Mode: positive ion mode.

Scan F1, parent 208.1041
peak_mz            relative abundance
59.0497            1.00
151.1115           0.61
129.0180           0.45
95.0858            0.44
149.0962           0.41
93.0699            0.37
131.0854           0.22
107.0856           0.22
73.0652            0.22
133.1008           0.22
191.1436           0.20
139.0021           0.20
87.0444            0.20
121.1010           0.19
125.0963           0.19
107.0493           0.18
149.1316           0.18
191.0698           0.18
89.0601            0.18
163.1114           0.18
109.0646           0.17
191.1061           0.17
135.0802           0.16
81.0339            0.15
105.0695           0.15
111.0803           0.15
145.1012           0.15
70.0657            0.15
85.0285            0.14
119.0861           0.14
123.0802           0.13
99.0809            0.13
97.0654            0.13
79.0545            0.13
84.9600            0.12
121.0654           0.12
Fragments with one fitting formula: 145.1012 C11H13+, 133.1008 C10H13+, 131.0854 C10H11+, 111.0803 C7H11O+, 109.0646 C7H9O+, 89.0601 C4H9O2+, 87.0444 C4H7O2+, 85.0285 C4H5O2+, 81.0339 C5H5O+, 79.0545 C6H7+. RT = 7.5 min

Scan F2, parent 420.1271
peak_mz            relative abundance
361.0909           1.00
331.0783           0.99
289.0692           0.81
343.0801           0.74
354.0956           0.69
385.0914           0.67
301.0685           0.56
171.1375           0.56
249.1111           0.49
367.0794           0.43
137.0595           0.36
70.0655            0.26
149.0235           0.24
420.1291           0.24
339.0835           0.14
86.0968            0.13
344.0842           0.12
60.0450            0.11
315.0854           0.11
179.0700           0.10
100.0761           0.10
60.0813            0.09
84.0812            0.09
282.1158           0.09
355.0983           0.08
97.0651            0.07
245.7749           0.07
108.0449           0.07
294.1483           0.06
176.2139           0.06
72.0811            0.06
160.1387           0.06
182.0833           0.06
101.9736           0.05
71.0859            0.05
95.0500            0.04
Neutral losses: H2O + NH3 to 385.0914. Fragments with one fitting formula: 108.0449 C6H6NO+, 100.0761 C5H10NO+, 97.0651 C6H9O+, 86.0968 C5H12N+, 84.0812 C5H10N+, 72.0811 C4H10N+, 70.0655 C4H8N+, 60.0813 C3H10N+, 60.0450 C2H6NO+. RT = 7.5 min

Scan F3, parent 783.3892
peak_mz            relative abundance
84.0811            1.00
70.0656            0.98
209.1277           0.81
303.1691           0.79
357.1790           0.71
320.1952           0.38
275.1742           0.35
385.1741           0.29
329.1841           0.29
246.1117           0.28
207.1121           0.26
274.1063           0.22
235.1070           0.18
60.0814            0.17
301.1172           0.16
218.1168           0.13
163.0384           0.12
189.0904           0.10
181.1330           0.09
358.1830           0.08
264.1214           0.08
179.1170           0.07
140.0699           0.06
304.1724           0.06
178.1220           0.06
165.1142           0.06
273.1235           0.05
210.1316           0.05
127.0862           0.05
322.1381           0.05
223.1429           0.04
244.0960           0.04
Fragments with one fitting formula: 84.0811 C5H10N+, 70.0656 C4H8N+, 60.0814 C3H10N+. RT = 7.5 min

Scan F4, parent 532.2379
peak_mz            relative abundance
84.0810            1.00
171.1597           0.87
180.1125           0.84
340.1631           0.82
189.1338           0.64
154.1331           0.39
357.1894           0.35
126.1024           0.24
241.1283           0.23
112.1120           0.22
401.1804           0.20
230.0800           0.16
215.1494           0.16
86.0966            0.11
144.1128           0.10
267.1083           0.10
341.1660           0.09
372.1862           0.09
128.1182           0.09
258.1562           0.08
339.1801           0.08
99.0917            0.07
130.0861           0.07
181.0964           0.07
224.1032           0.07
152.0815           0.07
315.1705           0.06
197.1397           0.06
Fragments with one fitting formula: 171.1597 C8H19N4+, 154.1331 C8H16N3+, 152.0815 C7H10N3O+, 144.1128 C6H14N3O+, 130.0861 C6H12NO2+, 128.1182 C6H14N3+, 126.1024 C6H12N3+, 112.1120 C7H14N+, 99.0917 C5H11N2+, 86.0966 C5H12N+, 84.0810 C5H10N+. RT = 7.5 min

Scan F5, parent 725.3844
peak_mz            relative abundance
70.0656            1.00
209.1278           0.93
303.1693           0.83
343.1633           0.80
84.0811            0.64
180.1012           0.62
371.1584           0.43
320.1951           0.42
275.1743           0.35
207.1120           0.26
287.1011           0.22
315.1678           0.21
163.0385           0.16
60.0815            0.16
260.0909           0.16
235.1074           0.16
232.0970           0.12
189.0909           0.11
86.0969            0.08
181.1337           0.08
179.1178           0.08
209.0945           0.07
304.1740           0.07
Fragments with one fitting formula: 86.0969 C5H12N+, 84.0811 C5H10N+, 70.0656 C4H8N+. RT = 7.6 min

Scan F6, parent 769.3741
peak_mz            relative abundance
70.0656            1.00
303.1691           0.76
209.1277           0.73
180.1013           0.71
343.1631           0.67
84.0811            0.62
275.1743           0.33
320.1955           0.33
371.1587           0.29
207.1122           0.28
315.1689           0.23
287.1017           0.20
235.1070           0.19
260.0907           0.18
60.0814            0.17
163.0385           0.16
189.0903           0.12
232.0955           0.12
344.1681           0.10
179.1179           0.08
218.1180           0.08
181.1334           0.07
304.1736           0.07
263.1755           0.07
Fragments with one fitting formula: 84.0811 C5H10N+, 70.0656 C4H8N+, 60.0814 C3H10N+. RT = 7.6 min

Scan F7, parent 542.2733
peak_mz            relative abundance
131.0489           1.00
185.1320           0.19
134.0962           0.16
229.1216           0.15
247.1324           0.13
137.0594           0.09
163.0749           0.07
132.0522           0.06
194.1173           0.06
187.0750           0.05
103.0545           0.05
Candidate ion formulas, none certain: C30H40NO8+ 0.81. Under C30H40NO8+: peaks explained: 247.1324 C15H19O3+, 229.1216 C15H17O2+, 194.1173 C11H16NO2+, 187.0750 C12H11O2+, 185.1320 C14H17+, 163.0749 C10H11O2+, 137.0594 C8H9O2+, 131.0489 C9H7O+, 103.0545 C8H7+. RT = 7.7 min

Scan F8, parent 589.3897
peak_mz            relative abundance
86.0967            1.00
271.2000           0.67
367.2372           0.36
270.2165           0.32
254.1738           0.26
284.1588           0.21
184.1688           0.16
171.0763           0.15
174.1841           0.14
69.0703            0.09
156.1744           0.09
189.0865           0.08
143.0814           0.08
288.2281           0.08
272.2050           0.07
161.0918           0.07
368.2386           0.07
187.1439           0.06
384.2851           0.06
Likely formula C27H52N6O8 ([M+H]+, ion C27H53N6O8+). Confidence 0.89. RT = 7.7 min.
Annotated peaks: 69.0703 C5H9+; 86.0967 C5H12N+; 143.0814 C6H11N2O2+; 156.1744 C10H22N+; 161.0918 C6H13N2O3+; 171.0763 C7H11N2O3+; 184.1688 C11H22NO+; 187.1439 C9H19N2O2+; 189.0865 C7H13N2O4+; 270.2165 C14H28N3O2+; 288.2281 C14H30N3O3+; 384.2851 C20H38N3O4+

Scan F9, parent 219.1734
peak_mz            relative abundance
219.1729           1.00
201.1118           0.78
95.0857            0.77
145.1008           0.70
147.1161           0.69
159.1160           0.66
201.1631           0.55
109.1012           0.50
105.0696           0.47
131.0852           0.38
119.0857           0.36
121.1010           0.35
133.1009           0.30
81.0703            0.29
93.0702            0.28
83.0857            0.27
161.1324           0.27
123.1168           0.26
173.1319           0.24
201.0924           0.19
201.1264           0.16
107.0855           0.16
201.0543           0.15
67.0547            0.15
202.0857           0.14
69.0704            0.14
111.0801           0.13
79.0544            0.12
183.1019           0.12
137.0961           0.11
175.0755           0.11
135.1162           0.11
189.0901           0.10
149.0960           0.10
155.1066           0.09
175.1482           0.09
Ion formula C15H23O+; adduct and structure open. Confidence 1.00. RT = 7.8 min.
Annotated peaks: 67.0547 C5H7+; 69.0704 C5H9+; 79.0544 C6H7+; 81.0703 C6H9+; 83.0857 C6H11+; 93.0702 C7H9+; 95.0857 C7H11+; 105.0696 C8H9+; 107.0855 C8H11+; 109.1012 C8H13+; 111.0801 C7H11O+; 119.0857 C9H11+; 121.1010 C9H13+; 123.1168 C9H15+; 131.0852 C10H11+; 133.1009 C10H13+; 135.1162 C10H15+; 137.0961 C9H13O+; 145.1008 C11H13+; 147.1161 C11H15+; 149.0960 C10H13O+; 159.1160 C12H15+; 161.1324 C12H17+; 173.1319 C13H17+; 175.1482 C13H19+; 201.1631 C15H21+; 219.1729 C15H23O+ precursor

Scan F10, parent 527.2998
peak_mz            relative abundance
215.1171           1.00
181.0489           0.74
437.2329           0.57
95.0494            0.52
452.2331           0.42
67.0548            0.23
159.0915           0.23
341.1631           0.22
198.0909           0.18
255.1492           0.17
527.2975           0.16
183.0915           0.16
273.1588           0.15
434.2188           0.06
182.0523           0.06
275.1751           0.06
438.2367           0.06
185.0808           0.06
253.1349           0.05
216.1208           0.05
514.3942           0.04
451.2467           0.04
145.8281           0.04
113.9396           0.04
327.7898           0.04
Fragments with one fitting formula: 159.0915 C10H11N2+, 95.0494 C6H7O+, 67.0548 C5H7+. RT = 8.0 min

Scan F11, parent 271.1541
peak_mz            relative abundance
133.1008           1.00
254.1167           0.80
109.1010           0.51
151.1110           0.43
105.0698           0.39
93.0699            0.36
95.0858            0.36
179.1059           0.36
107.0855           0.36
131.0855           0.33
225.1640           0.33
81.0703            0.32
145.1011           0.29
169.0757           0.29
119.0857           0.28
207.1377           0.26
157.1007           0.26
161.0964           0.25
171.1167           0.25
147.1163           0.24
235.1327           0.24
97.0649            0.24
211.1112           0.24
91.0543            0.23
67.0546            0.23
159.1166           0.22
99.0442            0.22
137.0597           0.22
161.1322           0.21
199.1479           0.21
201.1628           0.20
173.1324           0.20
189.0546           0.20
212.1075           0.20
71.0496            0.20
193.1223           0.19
Tentative composition C14H23O5+. A better scan would help confirm this. Confidence 0.74. RT = 8.0 min.
Annotated peaks: 67.0546 C5H7+; 71.0496 C4H7O+; 81.0703 C6H9+; 91.0543 C7H7+; 93.0699 C7H9+; 95.0858 C7H11+; 97.0649 C6H9O+; 99.0442 C5H7O2+; 105.0698 C8H9+; 107.0855 C8H11+; 109.1010 C8H13+; 119.0857 C9H11+; 131.0855 C10H11+; 133.1008 C10H13+; 137.0597 C8H9O2+; 145.1011 C11H13+; 147.1163 C11H15+; 151.1110 C10H15O+; 157.1007 C12H13+; 159.1166 C12H15+; 161.0964 C11H13O+; 161.1322 C12H17+; 171.1167 C13H15+; 173.1324 C13H17+; 179.1059 C11H15O2+; 193.1223 C12H17O2+; 207.1377 C13H19O2+; 235.1327 C14H19O3+

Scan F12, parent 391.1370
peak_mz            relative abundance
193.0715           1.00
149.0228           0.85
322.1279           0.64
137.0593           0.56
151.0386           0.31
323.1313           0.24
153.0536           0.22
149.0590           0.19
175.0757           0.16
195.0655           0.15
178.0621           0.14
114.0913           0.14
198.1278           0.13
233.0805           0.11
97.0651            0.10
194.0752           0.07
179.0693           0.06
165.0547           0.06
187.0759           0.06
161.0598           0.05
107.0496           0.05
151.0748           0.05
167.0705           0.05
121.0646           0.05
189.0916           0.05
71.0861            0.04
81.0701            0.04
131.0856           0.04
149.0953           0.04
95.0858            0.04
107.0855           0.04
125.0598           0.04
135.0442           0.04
Likely formula C20H22O8 ([M+H]+, ion C20H23O8+). Confidence 0.79. RT = 8.1 min.
Annotated peaks: 71.0861 C5H11+; 81.0701 C6H9+; 95.0858 C7H11+; 97.0651 C6H9O+; 107.0496 C7H7O+; 107.0855 C8H11+; 121.0646 C8H9O+; 125.0598 C7H9O2+; 131.0856 C10H11+; 135.0442 C8H7O2+; 137.0593 C8H9O2+; 149.0228 C8H5O3+; 149.0590 C9H9O2+; 149.0953 C10H13O+; 151.0386 C8H7O3+; 151.0748 C9H11O2+; 153.0536 C8H9O3+; 161.0598 C10H9O2+; 165.0547 C9H9O3+; 167.0705 C9H11O3+; 175.0757 C11H11O2+; 178.0621 C10H10O3+•; 179.0693 C10H11O3+; 187.0759 C12H11O2+; 189.0916 C12H13O2+; 195.0655 C10H11O4+; 233.0805 C13H13O4+
Chance of each structure for C20H22O8 [M+H]+: 0.19 Prinsepiol, COc1cc(C2OCC3(O)C(c4ccc(O)c(OC)c4)OCC23O)ccc1O; 0.04 COc1cc(C2Oc3c(OC)cc(C(=O)C(O)CO)cc3C2CO)ccc1O; 0.77 something else

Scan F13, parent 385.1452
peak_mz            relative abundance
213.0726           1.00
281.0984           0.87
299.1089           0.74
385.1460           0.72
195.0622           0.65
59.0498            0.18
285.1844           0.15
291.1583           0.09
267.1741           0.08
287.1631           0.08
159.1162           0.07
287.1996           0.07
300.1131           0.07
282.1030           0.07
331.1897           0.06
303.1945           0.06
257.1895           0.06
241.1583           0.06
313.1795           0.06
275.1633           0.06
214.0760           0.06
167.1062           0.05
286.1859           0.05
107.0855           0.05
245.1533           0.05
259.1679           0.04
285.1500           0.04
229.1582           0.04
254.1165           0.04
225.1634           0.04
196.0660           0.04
[M+Na]+ of C16H26O9, probably CC(O)CC(=O)OC(C)CC(=O)OC(C)CC(=O)OC(C)CC(=O)O. Likely class: Carboxylic acids and derivatives. Confidence 0.75. RT = 8.1 min.
Annotated peaks: 59.0498 C3H7O+; 107.0855 C8H11+; 159.1162 C12H15+; 167.1062 C10H15O2+; 195.0622 C8H12NaO4+; 213.0726 C8H14NaO5+; 281.0984 C12H18NaO6+; 299.1089 C12H20NaO7+; 385.1460 C16H26NaO9+ precursor
Chance of each structure for C16H26O9 [M+Na]+: 0.75 CC(O)CC(=O)OC(C)CC(=O)OC(C)CC(=O)OC(C)CC(=O)O; 0.25 something else

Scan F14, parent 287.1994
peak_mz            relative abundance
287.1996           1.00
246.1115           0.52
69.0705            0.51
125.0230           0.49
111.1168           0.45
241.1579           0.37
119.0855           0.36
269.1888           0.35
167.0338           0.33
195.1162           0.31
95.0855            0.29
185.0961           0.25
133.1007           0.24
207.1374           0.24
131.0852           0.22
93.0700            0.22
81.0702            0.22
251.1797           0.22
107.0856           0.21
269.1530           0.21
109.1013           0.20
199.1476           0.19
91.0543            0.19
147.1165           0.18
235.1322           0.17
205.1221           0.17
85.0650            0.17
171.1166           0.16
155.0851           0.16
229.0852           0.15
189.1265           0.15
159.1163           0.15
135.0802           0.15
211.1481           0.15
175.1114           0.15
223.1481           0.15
Tentative composition C19H27O2+. Confidence 0.88. RT = 8.1 min.
Annotated peaks: 69.0705 C5H9+; 81.0702 C6H9+; 85.0650 C5H9O+; 91.0543 C7H7+; 93.0700 C7H9+; 95.0855 C7H11+; 107.0856 C8H11+; 109.1013 C8H13+; 111.1168 C8H15+; 119.0855 C9H11+; 131.0852 C10H11+; 133.1007 C10H13+; 135.0802 C9H11O+; 147.1165 C11H15+; 155.0851 C12H11+; 159.1163 C12H15+; 171.1166 C13H15+; 175.1114 C12H15O+; 185.0961 C13H13O+; 189.1265 C13H17O+; 199.1476 C15H19+; 205.1221 C13H17O2+; 207.1374 C13H19O2+; 211.1481 C16H19+; 223.1481 C17H19+; 241.1579 C17H21O+; 251.1797 C19H23+; 269.1888 C19H25O+; 287.1996 C19H27O2+ precursor

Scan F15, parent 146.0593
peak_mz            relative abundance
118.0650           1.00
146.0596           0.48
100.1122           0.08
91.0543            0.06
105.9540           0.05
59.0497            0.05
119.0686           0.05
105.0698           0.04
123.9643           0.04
Ion formula C9H8NO+; adduct and structure open. Likely class: Indoles and derivatives. A better scan would help confirm this. Confidence 0.98. RT = 8.2 min.
Annotated peaks: 91.0543 C7H7+; 118.0650 C8H8N+; 146.0596 C9H8NO+ precursor

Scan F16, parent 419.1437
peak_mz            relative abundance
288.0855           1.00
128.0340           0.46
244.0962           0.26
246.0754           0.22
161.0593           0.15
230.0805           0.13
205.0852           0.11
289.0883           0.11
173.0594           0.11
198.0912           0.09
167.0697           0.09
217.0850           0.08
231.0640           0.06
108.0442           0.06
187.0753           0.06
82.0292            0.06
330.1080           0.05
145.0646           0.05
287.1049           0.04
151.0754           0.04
Candidate ion formulas, none certain: C20H23N2O8+ 0.74. Top candidate: [M+H]+ of C20H22N2O8. Under C20H23N2O8+: peaks explained: 288.0855 C15H14NO5+, 246.0754 C13H12NO4+, 244.0962 C14H14NO3+, 231.0640 C13H11O4+, 230.0805 C13H12NO3+, 217.0850 C13H13O3+, 205.0852 C12H13O3+, 198.0912 C13H12NO+, 187.0753 C12H11O2+, 173.0594 C11H9O2+, 167.0697 C9H11O3+, 161.0593 C10H9O2+, 151.0754 C9H11O2+, 145.0646 C10H9O+, 128.0340 C5H6NO3+, 108.0442 C6H6NO+, 82.0292 C4H4NO+. RT = 8.2 min

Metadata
The study covers: Bacteria, Fungi
MS platform: Q Exactive Plus
Setting: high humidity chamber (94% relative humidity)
Material: building material coupon swab
Title: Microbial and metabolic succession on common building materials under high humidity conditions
